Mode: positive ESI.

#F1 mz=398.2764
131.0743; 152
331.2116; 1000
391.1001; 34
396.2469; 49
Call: Likely formula C18H36O8 ([M+NH4]+, ion C18H40NO8+). Another ion of the same compound would help confirm this. Estimated probability 0.79. Eluted at 4.4 min.
Peak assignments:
  331.2116 C17H31O6+ (CH9NO2 lost)

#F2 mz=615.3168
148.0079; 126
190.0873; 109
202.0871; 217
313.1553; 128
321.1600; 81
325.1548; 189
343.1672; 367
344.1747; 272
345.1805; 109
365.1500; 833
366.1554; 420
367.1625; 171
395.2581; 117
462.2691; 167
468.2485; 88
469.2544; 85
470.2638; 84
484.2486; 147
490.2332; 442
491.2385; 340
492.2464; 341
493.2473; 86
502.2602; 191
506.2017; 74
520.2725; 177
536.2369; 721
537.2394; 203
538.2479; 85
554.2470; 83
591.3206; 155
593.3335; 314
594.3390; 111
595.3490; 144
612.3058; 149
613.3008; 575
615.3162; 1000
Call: Tentatively C=CC1=C(C)C(Cc2[nH]c(CC3=C(CCC(=O)O)C(C)C(=CC4NC(=O)C(C)C4CC)N3)c(CCC(=O)O)c2C)NC1=O (C33H44N4O6, [M+Na]+). Estimated probability 0.52. Eluted at 4.4 min.
Structure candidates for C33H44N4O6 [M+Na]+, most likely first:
  C=CC1=C(C)C(Cc2[nH]c(CC3=C(CCC(=O)O)C(C)C(=CC4NC(=O)C(C)C4CC)N3)c(CCC(=O)O)c2C)NC1=O: 0.52
  not listed: 0.48
Peak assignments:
  190.0873 C11H12NO2+
  202.0871 C12H12NO2+
  462.2691 C29H36NO4+ (C4H8N3NaO2 lost)
  469.2544 C30H33N2O3+ (C3H11N2NaO3 lost)
  491.2385 C32H31N2O3+ (CH13N2NaO3 lost)
  492.2464 C26H35N3NaO5+ (C7H9NO lost)
  615.3162 precursor

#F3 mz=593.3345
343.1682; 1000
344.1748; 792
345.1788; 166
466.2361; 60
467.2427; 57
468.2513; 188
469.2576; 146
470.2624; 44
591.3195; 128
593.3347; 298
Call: Likely formula C33H44N4O6 ([M+H]+, ion C33H45N4O6+). Estimated probability 0.88. Eluted at 4.3 min.
Structure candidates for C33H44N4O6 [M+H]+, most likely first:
  CCC1=C(C)C(=O)NC1CC1=NC(=Cc2[nH]c(CC3NC(=O)C(CC)C3C)c(C)c2CCC(=O)O)C(CCC(=O)O)=C1C (in silico): 0.12
  CCC=C(C)C(Cc1[nH]c(C=C2N=C(CC3NC(=O)C(C)=C3CC)C(C)=C2CCC(=O)O)c(CCC(=O)O)c1C)NC=O: 0.04
  not listed: 0.84
Peak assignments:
  466.2361 C26H32N3O5+ (C7H13NO lost)
  467.2427 C28H35O6+ (C5H10N4 lost)
  468.2513 C26H34N3O5+ (C7H11NO lost)
  469.2576 C28H37O6+ (C5H8N4 lost)
  593.3347 precursor

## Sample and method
Organism: Mus musculus
Mass spectrometer: impact
Preparation in this study: Frozen fecal pellets extracted with 50% methanol; reverse-phase C18 LC-MS on a Bruker maXis Impact QTOF, ESI positive mode.
Treatment: Trypanosoma cruzi infection (CL+Luc)
Extract: 50% methanol
Latitude and longitude as deposited: 32.84 N, 117.26 W
Time: day 28 post-infection
Method: LC-MS C18 positive ESI, maXis Impact
Health: Chagas disease (infected)
Material: feces
Infection phase: post
